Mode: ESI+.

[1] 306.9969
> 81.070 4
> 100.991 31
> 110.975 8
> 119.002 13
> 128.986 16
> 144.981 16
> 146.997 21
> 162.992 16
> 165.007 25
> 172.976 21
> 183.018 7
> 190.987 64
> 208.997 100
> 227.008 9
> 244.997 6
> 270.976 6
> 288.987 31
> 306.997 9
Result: Probably not a sample metabolite as such: calcium adduct ion, CaC8H11O10+. Eluted at 2.5 min.

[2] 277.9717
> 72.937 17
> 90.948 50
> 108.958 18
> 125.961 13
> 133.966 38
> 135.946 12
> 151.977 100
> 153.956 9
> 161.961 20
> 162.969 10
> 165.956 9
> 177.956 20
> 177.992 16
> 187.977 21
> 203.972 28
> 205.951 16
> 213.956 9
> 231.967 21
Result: Reads as inorganic or metal-containing ion. Eluted at 2.5 min.

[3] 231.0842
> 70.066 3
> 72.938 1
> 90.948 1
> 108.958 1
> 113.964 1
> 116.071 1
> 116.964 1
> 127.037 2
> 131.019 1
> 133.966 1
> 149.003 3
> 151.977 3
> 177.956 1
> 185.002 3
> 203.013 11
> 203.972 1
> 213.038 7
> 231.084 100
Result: By mass alone: 70.066 C4H8N+. Possible markers: 70.066 (proline immonium). Eluted at 2.5 min.

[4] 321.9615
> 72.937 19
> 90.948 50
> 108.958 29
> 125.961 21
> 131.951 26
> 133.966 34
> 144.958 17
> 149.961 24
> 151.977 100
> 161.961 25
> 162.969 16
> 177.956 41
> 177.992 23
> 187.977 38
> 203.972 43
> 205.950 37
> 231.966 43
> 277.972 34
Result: Reads as inorganic or metal-containing ion. Eluted at 2.5 min.

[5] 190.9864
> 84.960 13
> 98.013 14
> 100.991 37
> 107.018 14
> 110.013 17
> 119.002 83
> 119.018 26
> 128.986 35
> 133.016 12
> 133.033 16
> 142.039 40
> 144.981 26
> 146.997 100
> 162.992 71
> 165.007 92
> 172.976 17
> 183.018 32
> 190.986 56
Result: Probably not a sample metabolite as such: calcium adduct ion, CaC4H7O6+. Eluted at 2.5 min.

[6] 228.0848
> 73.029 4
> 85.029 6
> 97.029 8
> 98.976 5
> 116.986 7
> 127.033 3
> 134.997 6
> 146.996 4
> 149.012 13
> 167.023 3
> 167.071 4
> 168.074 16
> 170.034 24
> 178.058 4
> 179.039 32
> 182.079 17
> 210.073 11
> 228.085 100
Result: Tentative composition C8H15NNaO5+. A better scan would help confirm this. Eluted at 2.5 min.

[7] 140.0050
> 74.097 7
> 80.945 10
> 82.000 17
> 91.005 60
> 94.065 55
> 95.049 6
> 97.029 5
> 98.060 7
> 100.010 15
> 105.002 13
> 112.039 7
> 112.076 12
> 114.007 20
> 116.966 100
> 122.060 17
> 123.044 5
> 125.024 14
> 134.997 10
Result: Unassigned. Eluted at 2.6 min.

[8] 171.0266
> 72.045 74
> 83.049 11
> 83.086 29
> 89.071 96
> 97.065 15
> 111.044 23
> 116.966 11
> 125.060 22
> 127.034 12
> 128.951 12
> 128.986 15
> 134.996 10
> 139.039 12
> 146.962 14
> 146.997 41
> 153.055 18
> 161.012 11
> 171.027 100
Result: Tentative composition C5H8NaO5+. Another ion of the same compound would help confirm this. Much of the strong signal is not assigned to this ion. Eluted at 2.6 min.

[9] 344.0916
> 112.022 3 (C5H6NS+)
> 137.071 1
> 151.033 2 (C7H7N2S+)
> 153.066 6 (C7H9N2O2+)
> 165.066 5 (C8H9N2O2+)
> 179.064 1
> 191.081 2 (C10H11N2O2+)
> 192.090 1
> 197.038 17 (C8H9N2O2S+)
> 215.049 1
> 223.055 1 (C10H11N2O2S+)
> 225.070 11 (C10H13N2O2S+)
> 241.064 7 (C10H13N2O3S+)
> 269.059 17 (C11H13N2O4S+ (loss of C2H5NO2))
> 280.075 9 (C12H14N3O3S+ (loss of CH2O2 + H2O))
> 298.085 3 (C12H16N3O4S+ (loss of CH2O2))
> 326.081 29 (C13H16N3O5S+ (loss of H2O))
> 344.092 100 (C13H18N3O6S+ (precursor))
Result: C13H18N3O6S+; most likely C13H17N3O6S as [M+H]+. No structure assigned. Eluted at 2.7 min.

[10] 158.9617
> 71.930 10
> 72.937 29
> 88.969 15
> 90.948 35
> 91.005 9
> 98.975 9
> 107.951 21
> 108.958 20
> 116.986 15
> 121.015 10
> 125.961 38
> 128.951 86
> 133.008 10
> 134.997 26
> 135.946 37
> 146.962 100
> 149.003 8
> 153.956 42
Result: Reads as inorganic or metal-containing ion. Eluted at 2.7 min.

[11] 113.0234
> 70.029 3
> 71.930 9
> 71.941 6
> 72.937 4
> 85.029 15 (C4H5O2+ (loss of CO))
> 90.948 5
> 95.013 100 (C5H3O2+ (loss of H2O))
> 95.049 2
> 96.008 3
> 108.958 2
> 113.023 49 (C5H5O3+ (precursor))
Result: Tentatively 2-Furoic acid, O=C(O)c1ccco1 or a related isomer (C5H4O3, [M+H]+). Likely class: Furans. Eluted at 2.8 min.
Candidates for C5H4O3 [M+H]+, with the chance of each: 2-Furoic acid, O=C(O)c1ccco1 (0.42); 3-Furoic acid, O=C(O)c1ccoc1 (0.03); none of these (0.55)

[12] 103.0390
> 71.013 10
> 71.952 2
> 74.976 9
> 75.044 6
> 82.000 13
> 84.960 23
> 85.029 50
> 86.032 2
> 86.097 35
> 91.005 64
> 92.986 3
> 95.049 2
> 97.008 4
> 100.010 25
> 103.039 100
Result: Mass differences fit H2O to 85.029, CH4O to 71.013. By mass alone: 85.029 C4H5O2+, 75.044 C3H7O2+, 71.013 C3H3O2+. Eluted at 2.8 min.

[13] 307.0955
> 81.070 61 (C6H9+)
> 84.045 22 (C4H6NO+)
> 93.070 13 (C7H9+)
> 95.086 60 (C7H11+)
> 109.101 34 (C8H13+)
> 114.037 23 (C5H8NS+)
> 114.055 16 (C5H8NO2+)
> 123.117 20 (C9H15+)
> 142.050 15 (C6H8NO3+)
> 160.043 48 (C6H10NO2S+)
> 168.066 19 (C8H10NO3+)
> 170.081 19 (C8H12NO3+)
> 186.076 100 (C8H12NO4+)
> 218.049 41 (C8H12NO4S+ (loss of C3H7NO2))
> 243.080 52 (C10H15N2O3S+ (loss of CH2O2 + H2O))
> 244.064 16 (C10H14NO4S+ (loss of CH5NO2))
> 289.085 31 (C11H17N2O5S+ (loss of H2O))
> 307.096 24 (C11H19N2O6S+ (precursor))
Result: Tentative composition C11H19N2O6S+. Eluted at 2.9 min.

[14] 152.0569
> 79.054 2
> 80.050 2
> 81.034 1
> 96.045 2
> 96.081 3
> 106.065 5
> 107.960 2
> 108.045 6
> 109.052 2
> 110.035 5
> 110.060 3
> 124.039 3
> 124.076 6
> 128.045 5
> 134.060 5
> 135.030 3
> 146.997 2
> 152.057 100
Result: Ion formula C5H6N5O+; adduct and structure open. Eluted at 2.9 min.

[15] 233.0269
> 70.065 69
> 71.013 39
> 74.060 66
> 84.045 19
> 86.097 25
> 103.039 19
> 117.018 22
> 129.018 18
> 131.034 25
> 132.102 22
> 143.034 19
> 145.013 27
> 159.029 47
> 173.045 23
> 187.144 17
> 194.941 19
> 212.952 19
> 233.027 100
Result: By mass alone: 103.039 C4H7O3+, 71.013 C3H3O2+. Eluted at 3.0 min.

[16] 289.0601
> 72.081 15 (C4H10N+)
> 97.064 10
> 113.017 63 (C4H5N2S+)
> 120.012 12 (C3H6NO2S+)
> 124.051 11 (C5H6N3O+)
> 138.996 54 (C5H3N2OS+)
> 139.033 52 (C6H7N2S+)
> 140.069 35 (C5H8N4O+•)
> 157.007 73 (C5H5N2O2S+)
> 183.023 34 (C7H7N2O2S+)
> 185.038 67 (C7H9N2O2S+)
> 202.064 20 (C7H12N3O2S+ (loss of C2HNO3))
> 211.017 15 (C8H7N2O3S+ (loss of CH6N2O2))
> 226.029 12 (C8H8N3O3S+ (loss of CH5NO2))
> 228.044 43 (C8H10N3O3S+ (loss of CH3NO2))
> 229.028 100 (C8H9N2O4S+ (loss of CH4N2O))
> 245.071 40 (C8H13N4O3S+ (loss of CO2))
> 289.059 65 (C9H13N4O5S+ (precursor))
Result: C9H13N4O5S+; most likely C9H12N4O5S as [M+H]+. No structure assigned. Eluted at 3.1 min.

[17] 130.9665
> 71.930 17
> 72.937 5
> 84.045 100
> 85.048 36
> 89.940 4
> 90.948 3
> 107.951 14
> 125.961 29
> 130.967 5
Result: Probably not a sample metabolite as such: iron adduct ion, FeC2H5NO2+. Eluted at 3.1 min.

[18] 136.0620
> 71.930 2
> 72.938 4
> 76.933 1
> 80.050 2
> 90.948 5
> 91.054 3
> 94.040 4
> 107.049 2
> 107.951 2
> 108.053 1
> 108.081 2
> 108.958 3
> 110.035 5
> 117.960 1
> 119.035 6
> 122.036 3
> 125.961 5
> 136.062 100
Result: Ion formula C5H6N5+; adduct and structure open. Eluted at 3.2 min.

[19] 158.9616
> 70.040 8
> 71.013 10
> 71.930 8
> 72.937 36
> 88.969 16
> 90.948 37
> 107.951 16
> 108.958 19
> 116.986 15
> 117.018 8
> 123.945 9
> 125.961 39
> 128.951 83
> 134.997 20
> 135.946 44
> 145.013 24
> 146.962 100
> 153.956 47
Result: Reads as inorganic or metal-containing ion. Eluted at 3.4 min.

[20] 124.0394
> 79.055 1
> 80.050 8 (C5H6N+ (loss of CO2))
> 81.070 1
> 82.065 1
> 96.044 11 (C5H6NO+ (loss of CO))
> 96.081 2
> 112.039 4
> 116.986 1
> 124.039 100 (C6H6NO2+ (precursor))
Result: C6H6NO2+; most likely C6H5NO2 as [M+H]+. No structure assigned. Eluted at 3.4 min.

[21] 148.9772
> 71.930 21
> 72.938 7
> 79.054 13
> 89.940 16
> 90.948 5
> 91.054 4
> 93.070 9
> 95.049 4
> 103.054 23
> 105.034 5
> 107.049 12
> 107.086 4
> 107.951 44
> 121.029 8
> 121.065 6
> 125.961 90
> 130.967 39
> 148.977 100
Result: Probably not a sample metabolite as such: iron adduct ion, FeC2H7NO3+. Eluted at 3.4 min.

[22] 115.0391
> 70.066 4
> 72.937 5
> 73.029 4 (C3H5O2+ (loss of C2H2O))
> 73.938 4
> 74.938 12
> 85.029 3 (C4H5O2+ (loss of CH2O))
> 87.008 19 (C3H3O3+ (loss of C2H4))
> 87.044 48 (C4H7O2+ (loss of CO))
> 88.969 9
> 90.948 6
> 92.948 12
> 97.028 8 (C5H5O2+ (loss of H2O))
> 97.065 4
> 105.935 2
> 106.979 4
> 108.958 3
> 110.959 4
> 115.039 100 (C5H7O3+ (precursor))
Result: C5H7O3+; most likely C5H6O3 as [M+H]+. No structure assigned. Eluted at 3.5 min.
Candidates for C5H6O3 [M+H]+, with the chance of each: 4-hydroxy-2,3-dihydropyran-6-one, O=C1C=C(O)CCO1 (0.12); 2,3-dihydro-1,4-dioxepin-5-one, O=C1C=COCCO1 (0.06); CC1=C(O)C(=O)CO1 (0.05); none of these (0.77)

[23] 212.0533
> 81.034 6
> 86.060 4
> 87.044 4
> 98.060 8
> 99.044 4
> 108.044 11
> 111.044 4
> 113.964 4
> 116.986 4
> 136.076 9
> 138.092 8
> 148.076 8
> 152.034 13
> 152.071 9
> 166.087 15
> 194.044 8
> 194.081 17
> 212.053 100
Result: Ion formula C7H11NNaO5+; adduct and structure open. Another ion of the same compound would help confirm this. Eluted at 3.5 min.

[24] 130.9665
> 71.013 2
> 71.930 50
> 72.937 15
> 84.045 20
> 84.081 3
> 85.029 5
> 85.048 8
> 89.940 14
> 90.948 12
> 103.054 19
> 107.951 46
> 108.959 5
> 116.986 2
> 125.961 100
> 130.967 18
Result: Reads as inorganic or metal-containing ion. Eluted at 3.6 min.

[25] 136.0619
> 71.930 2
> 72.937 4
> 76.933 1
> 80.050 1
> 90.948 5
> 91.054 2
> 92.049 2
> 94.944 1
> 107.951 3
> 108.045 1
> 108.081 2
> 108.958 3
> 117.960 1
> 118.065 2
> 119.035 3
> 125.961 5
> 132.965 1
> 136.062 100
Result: Tentative composition C5H6N5+. Eluted at 3.6 min.

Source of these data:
Source given for the study: Solanum lycopersicum
Acquired on: Q Exactive
Extract: methanol-water (1:1)
Method: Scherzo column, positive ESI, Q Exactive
Material: soil
Title: Tomato Endophyte Positive Mode
Keywords: Tomato, Endophyte
